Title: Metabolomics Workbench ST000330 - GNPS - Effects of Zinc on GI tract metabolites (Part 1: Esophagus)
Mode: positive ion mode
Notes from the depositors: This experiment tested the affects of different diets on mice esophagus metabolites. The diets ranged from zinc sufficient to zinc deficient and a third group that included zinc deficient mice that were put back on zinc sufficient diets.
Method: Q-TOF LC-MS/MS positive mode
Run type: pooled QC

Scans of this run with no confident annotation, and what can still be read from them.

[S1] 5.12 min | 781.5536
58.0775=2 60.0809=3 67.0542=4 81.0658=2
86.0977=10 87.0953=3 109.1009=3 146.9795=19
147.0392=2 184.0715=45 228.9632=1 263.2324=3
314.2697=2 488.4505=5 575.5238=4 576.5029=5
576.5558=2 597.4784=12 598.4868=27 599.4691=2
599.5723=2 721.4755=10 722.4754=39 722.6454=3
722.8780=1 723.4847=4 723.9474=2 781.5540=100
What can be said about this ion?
Tentative composition C42H80NNaO8P+. The selected precursor is its M+1 isotope peak.

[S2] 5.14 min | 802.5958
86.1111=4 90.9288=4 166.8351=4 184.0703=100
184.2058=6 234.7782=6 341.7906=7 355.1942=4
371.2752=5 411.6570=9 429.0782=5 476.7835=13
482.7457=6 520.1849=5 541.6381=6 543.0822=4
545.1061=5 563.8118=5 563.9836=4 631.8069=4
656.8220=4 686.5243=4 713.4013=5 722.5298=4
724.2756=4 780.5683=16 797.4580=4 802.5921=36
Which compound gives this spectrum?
Tentative composition C44H85NO9P+.

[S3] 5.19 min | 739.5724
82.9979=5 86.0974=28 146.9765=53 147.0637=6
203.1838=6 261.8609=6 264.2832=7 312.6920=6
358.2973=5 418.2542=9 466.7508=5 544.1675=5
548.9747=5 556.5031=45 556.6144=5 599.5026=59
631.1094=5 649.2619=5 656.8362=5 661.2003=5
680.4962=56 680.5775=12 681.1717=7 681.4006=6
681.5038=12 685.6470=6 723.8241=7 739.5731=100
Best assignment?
Mass differences fit C3H9N to 680.4962. Candidate ion formulas, none certain: C40H81N2NaO6P+ (56% of fragment height). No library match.

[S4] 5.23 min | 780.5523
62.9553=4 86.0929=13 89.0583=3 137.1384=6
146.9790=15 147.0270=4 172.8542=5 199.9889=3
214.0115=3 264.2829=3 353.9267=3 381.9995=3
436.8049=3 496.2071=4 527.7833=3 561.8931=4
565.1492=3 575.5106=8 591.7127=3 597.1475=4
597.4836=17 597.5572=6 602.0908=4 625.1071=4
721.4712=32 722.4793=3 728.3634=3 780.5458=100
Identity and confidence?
Composition C42H80NNaO8P+; not identified further.

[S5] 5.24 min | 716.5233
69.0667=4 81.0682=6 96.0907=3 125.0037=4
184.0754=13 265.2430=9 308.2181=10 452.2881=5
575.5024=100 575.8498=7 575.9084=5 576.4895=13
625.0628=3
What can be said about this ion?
Composition C39H75NO8P+; not identified further.

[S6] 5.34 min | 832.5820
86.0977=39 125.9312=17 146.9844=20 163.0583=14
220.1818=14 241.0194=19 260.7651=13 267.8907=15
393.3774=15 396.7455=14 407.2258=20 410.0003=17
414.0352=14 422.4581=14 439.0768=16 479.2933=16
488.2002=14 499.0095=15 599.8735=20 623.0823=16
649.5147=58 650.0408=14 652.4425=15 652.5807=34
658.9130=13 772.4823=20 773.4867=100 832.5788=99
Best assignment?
Tentative composition C46H84NNaO8P+.

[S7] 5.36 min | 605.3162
57.0718=32 147.1167=4(C11H15+) 159.0792=9(C11H11O+) 193.0401=7
197.1354=3 199.1515=4 211.0489=4 213.1592=6
215.1429=13 223.0509=32(C11H12O3P+) 225.0705=6 241.0596=10
241.1917=5 243.1707=12 271.2045=29(C19H27O+) 271.2696=4
279.1136=100(C15H20O3P+) 281.1281=5(C15H22O3P+) 297.1234=11 305.0227=5
335.1761=33(C19H28O3P+) 336.1866=5 343.0853=6 353.1902=4
361.0958=4 417.1524=6 493.1923=5 605.3123=65(precursor)
What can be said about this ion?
[M+H]+ of C33H50O6P2, probably Bis (2,4-di-tert-butylphenyl) pentaerythritol diphosphite, CC(C)(C)c1ccc(OP2OCC3(CO2)COP(Oc2ccc(C(C)(C)C)cc2C(C)(C)C)OC3)c(C(C)(C)C)c1. Class: Benzene and substituted derivatives.
Candidates for C33H50O6P2 [M+H]+, with the chance of each: Bis (2,4-di-tert-butylphenyl) pentaerythritol diphosphite, CC(C)(C)c1ccc(OP2OCC3(CO2)COP(Oc2ccc(C(C)(C)C)cc2C(C)(C)C)OC3)c(C(C)(C)C)c1 (0.75); something else (0.25)

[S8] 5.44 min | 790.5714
86.0949=16 96.8931=3 123.9408=2 146.9849=5
270.7377=3 272.7262=2 274.1605=3 279.2541=3
295.0343=3 305.1701=3 307.9279=3 312.6647=4
423.1908=4 433.0763=3 473.2891=6 607.5100=3
608.8835=3 610.9265=3 611.5762=3 611.6168=2
663.5077=3 674.9345=2 731.4954=75(C41H73NaO7P+ (C3H9N lost)) 731.6631=4
731.7396=3 732.4915=4(C40H72NNaO7P+ (C4H10 lost)) 734.3916=3 790.5716=100(precursor)
Identity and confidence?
Likely the lipid PC O-36:4 (C44H82NO7P, [M+Na]+).
